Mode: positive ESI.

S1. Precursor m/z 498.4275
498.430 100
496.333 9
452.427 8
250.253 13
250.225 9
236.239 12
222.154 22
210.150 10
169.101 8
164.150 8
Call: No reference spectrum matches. Formula: undetermined. Mass differences fit CH2O2 to 452.427. Eluted at 453 s.

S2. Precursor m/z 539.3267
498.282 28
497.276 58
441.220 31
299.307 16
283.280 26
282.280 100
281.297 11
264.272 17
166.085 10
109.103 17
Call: Ion formula probably C31H49NaO4P+. Another ion of the same compound would help confirm this. Much of the strong signal is not assigned to this ion. Eluted at 441 s.

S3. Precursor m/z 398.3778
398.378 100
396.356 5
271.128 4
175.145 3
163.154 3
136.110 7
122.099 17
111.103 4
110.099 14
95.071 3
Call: Ion formula probably C28H48N+. Eluted at 476 s.

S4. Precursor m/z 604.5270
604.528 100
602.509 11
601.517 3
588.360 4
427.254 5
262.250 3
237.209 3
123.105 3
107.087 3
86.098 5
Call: The ion is C36H71NNaO4+. Another ion of the same compound would help confirm this. Eluted at 446 s.

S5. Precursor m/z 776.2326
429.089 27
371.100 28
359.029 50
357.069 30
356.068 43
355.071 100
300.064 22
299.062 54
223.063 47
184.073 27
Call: Reads as siloxane background ion. Eluted at 451 s.

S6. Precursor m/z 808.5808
808.581 44 precursor
751.523 16 C41H77NaO8P+ (C3H7N lost)
749.505 44 C41H75NaO8P+ (C3H9N lost)
627.530 21
626.518 15
625.516 40
605.547 11
603.532 19
184.075 61
146.982 100 C2H5NaO4P+
Call: A weak lead: PC 36:2, C44H84NO8P, [M+Na]+. A better scan would help confirm this. Eluted at 369 s.

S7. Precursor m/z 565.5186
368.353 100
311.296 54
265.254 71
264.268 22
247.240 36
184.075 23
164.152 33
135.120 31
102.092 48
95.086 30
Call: Ion formula probably C36H69O4+. Much of the strong signal is not assigned to this ion. Eluted at 377 s.

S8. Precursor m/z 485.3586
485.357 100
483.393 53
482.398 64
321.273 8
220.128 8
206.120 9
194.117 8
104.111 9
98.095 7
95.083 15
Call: Ion formula probably C29H50NaO4+. Another ion of the same compound would help confirm this. Eluted at 340 s.

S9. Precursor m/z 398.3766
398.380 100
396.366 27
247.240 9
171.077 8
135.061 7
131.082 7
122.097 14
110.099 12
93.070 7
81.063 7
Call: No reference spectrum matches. Formula: undetermined. Low-mass fragments fit 122.097 C8H12N+, 93.070 C7H9+. Eluted at 437 s.

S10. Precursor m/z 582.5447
530.375 10
474.310 29
418.259 11
282.280 19 C18H36NO+
265.269 38
264.269 100 C18H34N+
252.270 22 C17H34N+
159.122 8
127.109 8
109.101 9 C8H13+
Call: Likely the lipid Cer 36:1;O3 (C36H71NO4, [M+H]+). Eluted at 439 s.

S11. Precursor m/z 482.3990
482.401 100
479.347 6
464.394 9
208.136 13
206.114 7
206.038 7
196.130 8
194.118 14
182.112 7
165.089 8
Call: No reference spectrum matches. Formula: undetermined. Mass differences fit H2O to 464.394. Eluted at 356 s.

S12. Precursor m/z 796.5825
796.576 19
737.500 17
735.498 18
613.513 17
611.499 18 C33H72O7P+ (C12H11NO lost)
538.518 50 C34H68NO3+
185.080 16
184.075 100
147.987 14
146.982 82
Call: Ion formula probably C45H83NO8P+. Eluted at 381 s.

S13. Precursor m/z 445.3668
217.129 13
206.098 10
205.125 17 C13H17O2+
193.117 13
177.093 21 C11H13O2+
165.091 100 C10H13O2+
163.115 13
153.090 11 C9H13O2+
135.083 10
120.080 10
Call: Ion formula probably C29H49O3+. Eluted at 375 s.

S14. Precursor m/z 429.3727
205.122 5 C13H17O2+
191.104 4
166.096 10
165.092 100 C10H13O2+
163.077 4 C10H11O2+
137.098 13 C9H13O+
123.073 3
121.106 3
109.101 3
Call: Ion C29H49O2+, likely [M+H]+ of C29H48O2; structure open. Likely class: Prenol lipids. Eluted at 395 s.
Structure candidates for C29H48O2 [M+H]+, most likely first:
- 0.19 Cc1c(C)c2c(c(C)c1O)CCC(C)(C=CCC(C)CCCC(C)CCCC(C)C)O2
- 0.05 Cc1c(C)c2c(c(C)c1O)CCC(C)(CCCC(C)CCCC(C)CCC1CC1C)O2
- 0.04 C=C(C)C(CCC(C)CCCC(C)C)CCC1(C)CCc2c(C)c(O)c(C)c(C)c2O1
- 0.03 CCCCCCCCCCCCCC=CCC1(C)CCc2c(C)c(O)c(C)c(C)c2O1
- 0.69 none of these

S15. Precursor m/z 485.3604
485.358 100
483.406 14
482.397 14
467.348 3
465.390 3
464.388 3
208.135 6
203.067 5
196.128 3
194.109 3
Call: The ion is C29H50NaO4+. Another ion of the same compound would help confirm this. Eluted at 363 s.

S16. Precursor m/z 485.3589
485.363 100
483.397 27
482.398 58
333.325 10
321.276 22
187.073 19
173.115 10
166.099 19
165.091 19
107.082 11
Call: Ion formula probably C29H50NaO4+. Another ion of the same compound would help confirm this. Eluted at 331 s.

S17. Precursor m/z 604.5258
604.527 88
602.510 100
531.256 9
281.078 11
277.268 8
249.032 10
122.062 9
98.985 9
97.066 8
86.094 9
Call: Ion formula probably C36H71NNaO4+. Another ion of the same compound would help confirm this. Eluted at 448 s.

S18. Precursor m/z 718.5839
556.539 14
539.518 13 C38H67O+ (C2H13NO8 lost)
538.516 20
518.492 24
282.278 18 C18H36NO+
272.262 16 C16H34NO2+
265.274 21
264.269 100 C18H34N+
252.271 24 C17H34N+
184.075 12 C12H10NO+
Call: Likely the lipid HexCer 34:0;O3 (C40H79NO9, [M+H]+). Eluted at 435 s.

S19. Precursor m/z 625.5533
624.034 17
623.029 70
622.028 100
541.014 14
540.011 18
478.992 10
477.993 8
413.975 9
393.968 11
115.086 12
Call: The ion is C37H73N2O5+. Much of the strong signal is not assigned to this ion. Eluted at 418 s.

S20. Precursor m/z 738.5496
738.550 100 precursor
635.917 6
505.338 9
185.077 12
184.076 41 C12H10NO+
177.118 8
175.136 19
159.107 7
135.116 6 C10H15+
89.051 7
Call: A weak lead: PC O-34:5, C42H76NO7P, [M+H]+. A better scan would help confirm this. Eluted at 448 s.

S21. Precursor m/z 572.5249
555.510 17
554.512 34 C34H68NO4+ (H2O lost)
301.294 22
300.293 44 C18H38NO2+
284.287 17
283.282 30
282.280 100 C18H36NO+
265.251 18 C18H33O+
264.270 35 C18H34N+
252.270 21 C17H34N+
Call: Ion C34H70NO5+, likely [M+H]+ of C34H69NO5; structure open. Eluted at 458 s.

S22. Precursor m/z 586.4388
569.457 14
558.032 11
531.373 23
530.376 41 C32H53NO3P+ (C4H8 lost)
475.319 17
474.314 100 C28H45NO3P+ (C8H16 lost)
418.251 56 C24H37NO3P+ (C12H24 lost)
362.189 27 C20H29NO3P+
299.144 21
177.091 17
Call: Ion C36H61NO3P+, likely [M+H]+ of C36H60NO3P; structure open. Likely class: Benzene and substituted derivatives. A better scan would help confirm this. Eluted at 434 s.
Structure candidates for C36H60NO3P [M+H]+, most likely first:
- 0.09 CCCCN(CCCC)P(=O)(Oc1ccc(C(C)(C)C)cc1C(C)(C)C)Oc1ccc(C(C)(C)C)cc1C(C)(C)C (in silico)
- 0.03 CC(C)(C)c1cc(C(C)(C)C)c(OP(N)(=O)Oc2c(C(C)(C)C)cc(C(C)(C)C)cc2C(C)(C)C)c(C(C)(C)C)c1 (in silico)
- 0.88 none of these

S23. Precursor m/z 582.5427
558.008 18
530.372 11
474.313 21
362.194 15
299.142 10
282.280 24 C18H36NO+
265.272 37
264.269 100 C18H34N+
253.278 11
252.269 47 C17H34N+
Call: Likely the lipid Cer 36:1;O3 (C36H71NO4, [M+H]+). Eluted at 443 s.

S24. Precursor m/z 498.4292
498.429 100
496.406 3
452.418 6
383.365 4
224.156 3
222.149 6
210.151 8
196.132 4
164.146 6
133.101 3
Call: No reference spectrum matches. Formula: undetermined. Eluted at 422 s.

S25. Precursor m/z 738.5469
738.548 100 precursor
558.489 8 C36H64NO3+ (C6H13O4P lost)
499.146 7
458.307 7 C24H45NO5P+
233.165 9
185.074 15
184.073 62 C5H15NO4P+
117.095 8
115.076 11 C6H11O2+
98.986 8
Call: Ion formula probably C42H77NO7P+. A better scan would help confirm this. Eluted at 446 s.

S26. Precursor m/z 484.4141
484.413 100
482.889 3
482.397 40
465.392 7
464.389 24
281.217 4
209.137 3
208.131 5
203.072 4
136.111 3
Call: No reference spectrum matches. Ranked ion formulas (unconfirmed): C32H54NO2+ (49% of fragment height). If right, neutral C32H53NO2, [M+H]+. Eluted at 376 s.

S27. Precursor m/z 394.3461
394.347 100 precursor
369.287 3
355.259 4
323.261 7
322.258 3
135.102 3
134.097 15 C9H12N+
119.075 2
107.085 4 C8H11+
106.063 3
Call: [M+H]+ of C28H43N; best candidate, uncertain: DODPA, CC(C)(C)CC(C)(C)c1ccc(Nc2ccc(C(C)(C)CC(C)(C)C)cc2)cc1. Eluted at 448 s.
Structure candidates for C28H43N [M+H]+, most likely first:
- 0.70 DODPA, CC(C)(C)CC(C)(C)c1ccc(Nc2ccc(C(C)(C)CC(C)(C)C)cc2)cc1
- 0.06 CCC(C)CC(C)(C)c1ccc(Nc2ccc(C(C)(C)CC(C)(C)C)cc2)cc1
- 0.24 none of these

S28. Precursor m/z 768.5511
768.549 21 precursor
711.491 20
710.487 12
709.474 23
707.501 16 C41H72O7P+ (C2H7NO lost)
587.500 20
585.485 29
184.074 92 C5H15NO4P+
146.983 100
86.097 15 C5H12N+
Call: Ion formula probably C43H79NO8P+. Likely class: Glycerophospholipids. Eluted at 375 s.

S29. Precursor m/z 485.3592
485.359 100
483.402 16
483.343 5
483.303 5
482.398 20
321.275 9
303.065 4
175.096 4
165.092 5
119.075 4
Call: The ion is C29H50NaO4+. Another ion of the same compound would help confirm this. Eluted at 332 s.

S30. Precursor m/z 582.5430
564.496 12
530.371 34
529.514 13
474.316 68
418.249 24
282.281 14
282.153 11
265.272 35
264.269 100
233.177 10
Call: A weak lead: Cer 36:1;O3, C36H71NO4, [M+H]+. Much of the strong signal is not assigned to this ion. Eluted at 437 s.

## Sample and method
Source: Mus musculus
Acquired on: impact
Genotype: ApoE knockout
Material: feces
Project: ApoE-Knockout Mice Hypoxia Antibiotics
Keywords: Fecal, Mouse, Hypoxia
